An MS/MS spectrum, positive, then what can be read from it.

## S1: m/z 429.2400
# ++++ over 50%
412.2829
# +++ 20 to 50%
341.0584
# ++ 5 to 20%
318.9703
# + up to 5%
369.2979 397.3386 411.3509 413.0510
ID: Reads as siloxane background ion. A better scan would help confirm this. Observed at 618 s.

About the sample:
Sample origin: Homo sapiens
Mass spectrometer: LTQ Orbitrap Velos
Sample: material: primary lung fibroblasts; treatment: icMERS-CoV infection; time: 0 h; method: lipidomics LC-MS/MS, HSST3 column, positive mode
Study: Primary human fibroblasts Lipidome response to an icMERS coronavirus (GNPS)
